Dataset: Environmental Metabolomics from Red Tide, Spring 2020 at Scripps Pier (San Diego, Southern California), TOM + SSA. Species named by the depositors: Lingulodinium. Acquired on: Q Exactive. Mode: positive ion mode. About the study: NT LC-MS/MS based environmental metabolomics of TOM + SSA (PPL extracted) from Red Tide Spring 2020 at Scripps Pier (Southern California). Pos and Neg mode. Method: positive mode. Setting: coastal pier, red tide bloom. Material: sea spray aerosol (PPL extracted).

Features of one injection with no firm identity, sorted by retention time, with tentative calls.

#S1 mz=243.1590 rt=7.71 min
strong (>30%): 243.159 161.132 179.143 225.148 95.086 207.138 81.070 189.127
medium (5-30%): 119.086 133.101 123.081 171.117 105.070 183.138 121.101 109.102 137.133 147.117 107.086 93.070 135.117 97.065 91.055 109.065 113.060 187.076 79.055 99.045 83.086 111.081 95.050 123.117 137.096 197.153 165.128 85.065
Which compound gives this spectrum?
A weak lead: FA 13:2;O2, C13H22O4, [M+H]+. Confidence 0.51.
Assigned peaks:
79.055 C6H7+ loss of C7H16O4
81.070 C6H9+ loss of C7H14O4
83.086 C6H11+ loss of C7H12O4
85.065 C5H9O+ loss of C8H14O3
91.055 C7H7+ loss of C6H16O4
93.070 C7H9+ loss of C6H14O4
95.050 C6H7O+ loss of C7H16O3
95.086 C7H11+ loss of C6H12O4
97.065 C6H9O+ loss of C7H14O3
99.045 C5H7O2+ loss of C8H16O2
105.070 C8H9+ loss of C5H14O4
107.086 C8H11+ loss of C5H12O4
109.065 C7H9O+ loss of C6H14O3
109.102 C8H13+ loss of C5H10O4
111.081 C7H11O+ loss of C6H12O3
113.060 C6H9O2+ loss of C7H14O2
119.086 C9H11+ loss of C4H12O4
123.117 C9H15+ loss of C4H8O4
135.117 C10H15+ loss of C3H8O4
137.096 C9H13O+ loss of C4H10O3
137.133 C10H17+ loss of C3H6O4
147.117 C11H15+ loss of C2H8O4
161.132 C12H17+ loss of CH6O4
165.128 C11H17O+ loss of C2H6O3
171.117 C13H15+ loss of H8O4
179.143 C12H19O+ loss of CH2O2 + H2O
183.138 C11H19O2+ loss of C2H4O2
189.127 C13H17O+ loss of 3 H2O
197.153 C12H21O2+ loss of CH2O2
207.138 C13H19O2+ loss of 2 H2O
225.148 C13H21O3+ loss of H2O
243.159 precursor

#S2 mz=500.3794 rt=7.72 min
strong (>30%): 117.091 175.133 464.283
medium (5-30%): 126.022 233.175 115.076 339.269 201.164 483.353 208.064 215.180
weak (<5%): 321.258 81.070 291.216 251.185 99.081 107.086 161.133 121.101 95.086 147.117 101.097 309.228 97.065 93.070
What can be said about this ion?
Likely PPG (8), CC(O)COC(C)COC(C)COC(C)COC(C)COC(C)COC(C)COC(C)CO or a close isomer (C24H50O9, [M+NH4]+). Likely class: Organooxygen compounds. Confidence 0.82.
Ranked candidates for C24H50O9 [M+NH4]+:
PPG (8), CC(O)COC(C)COC(C)COC(C)COC(C)COC(C)COC(C)COC(C)CO, p=0.21
other, p=0.79
Assigned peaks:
81.070 C6H9+
115.076 C6H11O2+
117.091 C6H13O2+
175.133 C9H19O3+
201.164 C15H21+
215.180 C16H23+
233.175 C12H25O4+
483.353 C24H51O9+ loss of NH3

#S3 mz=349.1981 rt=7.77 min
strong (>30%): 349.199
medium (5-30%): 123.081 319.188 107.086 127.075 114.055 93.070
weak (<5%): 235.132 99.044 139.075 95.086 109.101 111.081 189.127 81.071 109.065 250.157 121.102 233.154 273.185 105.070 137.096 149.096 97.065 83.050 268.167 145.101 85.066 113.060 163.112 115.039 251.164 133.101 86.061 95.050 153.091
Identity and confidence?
Best ion formula, uncertain: C18H30NaO5+. The call may need more than this one scan. Confidence 0.59.
Assigned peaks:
81.071 C6H9+
83.050 C5H7O+
85.066 C5H9O+
93.070 C7H9+
95.050 C6H7O+
95.086 C7H11+
97.065 C6H9O+
99.044 C5H7O2+
105.070 C8H9+
107.086 C8H11+
109.065 C7H9O+
109.101 C8H13+
111.081 C7H11O+
113.060 C6H9O2+
115.039 C5H7O3+
127.075 C7H11O2+
137.096 C9H13O+
139.075 C8H11O2+
145.101 C11H13+
149.096 C10H13O+
153.091 C9H13O2+ loss of C9H17NaO3
163.112 C11H15O+ loss of C7H15NaO4
189.127 C13H17O+ loss of C5H13NaO4
233.154 C15H21O2+ loss of C3H9NaO3
250.157 C15H22O3+•
251.164 C15H23O3+ loss of C3H7NaO2
268.167 C15H24O4+•
273.185 C18H25O2+ loss of H5NaO3
319.188 C17H28NaO4+ loss of CH2O
349.199 precursor

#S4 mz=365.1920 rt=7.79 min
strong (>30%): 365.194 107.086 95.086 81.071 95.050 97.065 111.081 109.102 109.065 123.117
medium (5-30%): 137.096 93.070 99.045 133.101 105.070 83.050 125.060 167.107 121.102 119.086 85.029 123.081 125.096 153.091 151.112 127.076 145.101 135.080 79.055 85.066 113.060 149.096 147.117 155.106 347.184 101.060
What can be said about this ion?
Low-mass fragments fit 167.107 C10H15O2+, 151.112 C10H15O+, 149.096 C10H13O+, 147.117 C11H15+, 145.101 C11H13+, 137.096 C9H13O+, 127.076 C7H11O2+, 125.096 C8H13O+, 125.060 C7H9O2+, 123.117 C9H15+, 119.086 C9H11+, 113.060 C6H9O2+, 111.081 C7H11O+, 109.102 C8H13+, 109.065 C7H9O+, 107.086 C8H11+, 105.070 C8H9+, 101.060 C5H9O2+, 99.045 C5H7O2+, 97.065 C6H9O+, 95.086 C7H11+, 95.050 C6H7O+, 93.070 C7H9+, 85.029 C4H5O2+, 83.050 C5H7O+, 79.055 C6H7+.

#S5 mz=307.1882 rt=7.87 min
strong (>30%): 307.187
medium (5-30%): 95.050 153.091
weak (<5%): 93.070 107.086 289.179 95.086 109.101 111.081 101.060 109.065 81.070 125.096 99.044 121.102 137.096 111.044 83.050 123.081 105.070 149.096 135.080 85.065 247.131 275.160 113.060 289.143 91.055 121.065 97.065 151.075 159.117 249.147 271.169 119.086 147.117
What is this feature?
Candidate ion formulas, none certain: C16H28NaO4+ (score 0.23, explains 95%). Precursor loses H2O to 289.179. Low-mass fragments fit 137.096 C9H13O+, 125.096 C8H13O+, 113.060 C6H9O2+, 111.081 C7H11O+, 111.044 C6H7O2+, 109.101 C8H13+, 109.065 C7H9O+, 107.086 C8H11+, 105.070 C8H9+, 101.060 C5H9O2+, 99.044 C5H7O2+, 97.065 C6H9O+, 95.086 C7H11+, 95.050 C6H7O+, 93.070 C7H9+, 91.055 C7H7+, 85.065 C5H9O+, 83.050 C5H7O+, 81.070 C6H9+.

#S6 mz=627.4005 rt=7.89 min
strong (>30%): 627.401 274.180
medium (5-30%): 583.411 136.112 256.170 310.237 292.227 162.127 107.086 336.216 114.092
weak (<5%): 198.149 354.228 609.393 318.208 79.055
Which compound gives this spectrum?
Likely formula C36H54N2O7 ([M+H]+, ion C36H55N2O7+). Confidence 0.86.
Assigned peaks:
107.086 C8H11+
114.092 C6H12NO+
136.112 C9H14N+
162.127 C11H16N+
198.149 C11H20NO2+
256.170 C17H22NO+
274.180 C17H24NO2+
292.227 C18H30NO2+
310.237 C18H32NO3+
354.228 C19H32NO5+
583.411 C35H55N2O5+ loss of CO2
627.401 precursor

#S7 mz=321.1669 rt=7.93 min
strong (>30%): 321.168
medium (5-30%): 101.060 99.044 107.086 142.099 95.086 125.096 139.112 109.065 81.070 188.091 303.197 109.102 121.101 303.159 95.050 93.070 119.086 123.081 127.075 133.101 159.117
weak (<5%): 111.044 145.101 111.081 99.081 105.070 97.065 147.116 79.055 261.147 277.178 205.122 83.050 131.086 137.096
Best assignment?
Likely formula C16H26O5 ([M+Na]+, ion C16H26NaO5+). Confidence 0.80.
Assigned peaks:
79.055 C6H7+
81.070 C6H9+
83.050 C5H7O+
93.070 C7H9+
95.050 C6H7O+
95.086 C7H11+
97.065 C6H9O+
99.044 C5H7O2+
99.081 C6H11O+
101.060 C5H9O2+
105.070 C8H9+
107.086 C8H11+
109.065 C7H9O+
109.102 C8H13+
111.044 C6H7O2+
111.081 C7H11O+
119.086 C9H11+
125.096 C8H13O+ loss of C8H13NaO4
127.075 C7H11O2+ loss of C9H15NaO3
131.086 C10H11+ loss of C6H15NaO5
137.096 C9H13O+ loss of C7H13NaO4
139.112 C9H15O+ loss of C7H11NaO4
145.101 C11H13+ loss of C5H13NaO5
147.116 C11H15+ loss of C5H11NaO5
159.117 C12H15+ loss of C4H11NaO5
205.122 C13H17O2+ loss of C3H9NaO3
261.147 C14H22NaO3+ loss of C2H4O2
277.178 C15H26NaO3+ loss of CO2
321.168 precursor

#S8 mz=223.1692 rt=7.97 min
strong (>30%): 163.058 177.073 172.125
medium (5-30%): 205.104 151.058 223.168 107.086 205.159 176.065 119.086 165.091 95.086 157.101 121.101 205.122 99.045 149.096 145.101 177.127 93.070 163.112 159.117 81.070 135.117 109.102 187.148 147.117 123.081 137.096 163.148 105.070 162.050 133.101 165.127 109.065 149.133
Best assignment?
Likely formula C14H22O2 ([M+H]+, ion C14H23O2+).

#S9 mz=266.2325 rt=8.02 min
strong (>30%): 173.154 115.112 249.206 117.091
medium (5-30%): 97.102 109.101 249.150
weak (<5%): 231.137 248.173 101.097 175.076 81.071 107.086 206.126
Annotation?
Tentatively Tri(propylene glycol) butyl ether, CCCCOCC(C)OCC(C)OCC(C)O (C13H28O4, [M+NH4]+). Likely class: Organooxygen compounds. Confidence 0.69.
Ranked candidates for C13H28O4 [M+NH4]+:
Tri(propylene glycol) butyl ether, CCCCOCC(C)OCC(C)OCC(C)O, p=0.69
3-[3-(3-butoxypropoxy)propoxy]propan-1-ol, CCCCOCCCOCCCOCCCO, p=0.08
other, p=0.23
Assigned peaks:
97.102 C7H13+ loss of C6H19NO4
109.101 C8H13+ loss of C5H19NO4
115.112 C7H15O+ loss of C6H17NO3
117.091 C6H13O2+ loss of C7H19NO2
173.154 C10H21O2+ loss of C3H11NO2
249.206 C13H29O4+ loss of NH3

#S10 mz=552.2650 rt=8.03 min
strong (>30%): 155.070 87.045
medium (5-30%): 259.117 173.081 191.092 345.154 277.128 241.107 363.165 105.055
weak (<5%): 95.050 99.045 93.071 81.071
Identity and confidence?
Likely CC(O)CC(=O)OC(C)CC(=O)OC(C)CC(=O)OC(C)CC(=O)OC(C)CC(=O)OC(C)CC(=O)O (C24H38O13, [M+NH4]+). Likely class: Carboxylic acids and derivatives. Confidence 0.75.
Ranked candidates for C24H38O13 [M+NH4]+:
CC(O)CC(=O)OC(C)CC(=O)OC(C)CC(=O)OC(C)CC(=O)OC(C)CC(=O)OC(C)CC(=O)O, p=0.75
other, p=0.25
Assigned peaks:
87.045 C4H7O2+
105.055 C4H9O3+
155.070 C8H11O3+
173.081 C8H13O4+
191.092 C8H15O5+
241.107 C12H17O5+
259.117 C12H19O6+
277.128 C12H21O7+
345.154 C16H25O8+
363.165 C16H27O9+ loss of C8H15NO4

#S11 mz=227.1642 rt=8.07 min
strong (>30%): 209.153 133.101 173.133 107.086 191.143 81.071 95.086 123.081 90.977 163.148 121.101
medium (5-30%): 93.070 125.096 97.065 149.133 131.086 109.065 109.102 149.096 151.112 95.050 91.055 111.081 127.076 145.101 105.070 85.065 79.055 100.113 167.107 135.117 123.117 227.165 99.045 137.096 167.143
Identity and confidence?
Likely formula C13H22O3 ([M+H]+, ion C13H23O3+). Confidence 0.88.
Ranked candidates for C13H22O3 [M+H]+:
tridecane-2,7,12-trione, CC(=O)CCCCC(=O)CCCCC(C)=O, p=0.18
other, p=0.82
Assigned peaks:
79.055 C6H7+ loss of C7H16O3
81.071 C6H9+ loss of C7H14O3
85.065 C5H9O+ loss of C8H14O2
91.055 C7H7+ loss of C6H16O3
93.070 C7H9+ loss of C6H14O3
95.050 C6H7O+ loss of C7H16O2
95.086 C7H11+ loss of C6H12O3
97.065 C6H9O+ loss of C7H14O2
99.045 C5H7O2+ loss of C8H16O
105.070 C8H9+ loss of C5H14O3
107.086 C8H11+ loss of C5H12O3
109.065 C7H9O+ loss of C6H14O2
109.102 C8H13+ loss of C5H10O3
111.081 C7H11O+ loss of C6H12O2
123.117 C9H15+ loss of C4H8O3
125.096 C8H13O+ loss of C5H10O2
127.076 C7H11O2+ loss of C6H12O
131.086 C10H11+ loss of C3H12O3
135.117 C10H15+ loss of C3H8O3
137.096 C9H13O+ loss of C4H10O2
145.101 C11H13+ loss of C2H10O3
149.096 C10H13O+ loss of C3H10O2
149.133 C11H17+ loss of C2H6O3
151.112 C10H15O+ loss of C3H8O2
163.148 C12H19+ loss of CH2O2 + H2O
167.107 C10H15O2+ loss of C3H8O
167.143 C11H19O+ loss of C2H4O2
173.133 C13H17+ loss of 3 H2O
191.143 C13H19O+ loss of 2 H2O
209.153 C13H21O2+ loss of H2O
227.165 precursor

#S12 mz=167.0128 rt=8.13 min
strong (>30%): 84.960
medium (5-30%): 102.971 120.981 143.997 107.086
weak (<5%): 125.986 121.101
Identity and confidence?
Reads as inorganic or metal-containing ion. Confidence 0.80.

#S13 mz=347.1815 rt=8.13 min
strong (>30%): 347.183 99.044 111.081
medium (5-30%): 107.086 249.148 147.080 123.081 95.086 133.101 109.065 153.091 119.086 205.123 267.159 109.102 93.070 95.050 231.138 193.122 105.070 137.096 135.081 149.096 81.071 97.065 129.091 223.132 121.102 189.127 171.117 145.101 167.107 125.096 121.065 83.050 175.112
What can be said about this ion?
Best ion formula, uncertain: C18H28NaO5+. This scan alone may not settle the call. Confidence 0.62.
Assigned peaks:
81.071 C6H9+
83.050 C5H7O+
93.070 C7H9+
95.050 C6H7O+
95.086 C7H11+
97.065 C6H9O+
99.044 C5H7O2+
105.070 C8H9+
107.086 C8H11+
109.065 C7H9O+
109.102 C8H13+
111.081 C7H11O+
119.086 C9H11+
121.065 C8H9O+
125.096 C8H13O+
129.091 C7H13O2+
137.096 C9H13O+
145.101 C11H13+
147.080 C10H11O+
149.096 C10H13O+ loss of C8H15NaO4
153.091 C9H13O2+ loss of C9H15NaO3
167.107 C10H15O2+ loss of C8H13NaO3
171.117 C13H15+ loss of C5H13NaO5
175.112 C12H15O+ loss of C6H13NaO4
189.127 C13H17O+ loss of C5H11NaO4
193.122 C12H17O2+ loss of C6H11NaO3
205.123 C13H17O2+ loss of C5H11NaO3
231.138 C15H19O2+ loss of C3H9NaO3
249.148 C15H21O3+ loss of C3H7NaO2
267.159 C15H23O4+ loss of C3H5NaO
347.183 precursor

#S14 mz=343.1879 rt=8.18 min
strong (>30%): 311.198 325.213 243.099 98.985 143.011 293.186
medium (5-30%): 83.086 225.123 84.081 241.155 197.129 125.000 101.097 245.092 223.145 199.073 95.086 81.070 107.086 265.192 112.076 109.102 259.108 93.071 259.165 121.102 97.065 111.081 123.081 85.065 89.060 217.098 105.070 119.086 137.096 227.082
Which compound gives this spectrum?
Low-mass fragments fit 137.096 C9H13O+, 119.086 C9H11+, 112.076 C6H10NO+, 111.081 C7H11O+, 109.102 C8H13+, 107.086 C8H11+, 105.070 C8H9+, 101.097 C6H13O+, 97.065 C6H9O+, 95.086 C7H11+, 85.065 C5H9O+, 83.086 C6H11+, 81.070 C6H9+.

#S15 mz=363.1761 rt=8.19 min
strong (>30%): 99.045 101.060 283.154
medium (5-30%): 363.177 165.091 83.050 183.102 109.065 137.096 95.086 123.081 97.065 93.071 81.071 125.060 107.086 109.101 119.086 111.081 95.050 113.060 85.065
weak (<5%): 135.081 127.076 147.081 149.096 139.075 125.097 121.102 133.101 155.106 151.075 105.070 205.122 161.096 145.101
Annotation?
Low-mass fragments fit 165.091 C10H13O2+, 137.096 C9H13O+, 125.060 C7H9O2+, 119.086 C9H11+, 113.060 C6H9O2+, 111.081 C7H11O+, 109.101 C8H13+, 109.065 C7H9O+, 107.086 C8H11+, 101.060 C5H9O2+, 99.045 C5H7O2+, 97.065 C6H9O+, 95.086 C7H11+, 95.050 C6H7O+, 85.065 C5H9O+, 83.050 C5H7O+, 81.071 C6H9+.

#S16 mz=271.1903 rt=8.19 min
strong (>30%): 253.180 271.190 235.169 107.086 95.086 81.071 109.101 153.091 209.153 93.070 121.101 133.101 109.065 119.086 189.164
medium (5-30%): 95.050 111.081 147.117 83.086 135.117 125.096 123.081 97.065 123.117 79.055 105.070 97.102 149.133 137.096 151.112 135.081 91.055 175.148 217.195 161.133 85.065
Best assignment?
A weak lead: FA 15:2;O2, C15H26O4, [M+H]+. Confidence 0.56.
Assigned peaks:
79.055 C6H7+ loss of C9H20O4
81.071 C6H9+ loss of C9H18O4
83.086 C6H11+ loss of C9H16O4
85.065 C5H9O+ loss of C10H18O3
91.055 C7H7+ loss of C8H20O4
93.070 C7H9+ loss of C8H18O4
95.050 C6H7O+ loss of C9H20O3
95.086 C7H11+ loss of C8H16O4
97.065 C6H9O+ loss of C9H18O3
97.102 C7H13+ loss of C8H14O4
105.070 C8H9+ loss of C7H18O4
107.086 C8H11+ loss of C7H16O4
109.065 C7H9O+ loss of C8H18O3
109.101 C8H13+ loss of C7H14O4
111.081 C7H11O+ loss of C8H16O3
119.086 C9H11+ loss of C6H16O4
123.117 C9H15+ loss of C6H12O4
125.096 C8H13O+ loss of C7H14O3
135.117 C10H15+ loss of C5H12O4
137.096 C9H13O+ loss of C6H14O3
147.117 C11H15+ loss of C4H12O4
149.133 C11H17+ loss of C4H10O4
151.112 C10H15O+ loss of C5H12O3
153.091 C9H13O2+ loss of C6H14O2
161.133 C12H17+ loss of C3H10O4
175.148 C13H19+ loss of C2H8O4
189.164 C14H21+ loss of CH6O4
209.153 C13H21O2+ loss of C2H6O2
235.169 C15H23O2+ loss of 2 H2O
253.180 C15H25O3+ loss of H2O
271.190 precursor
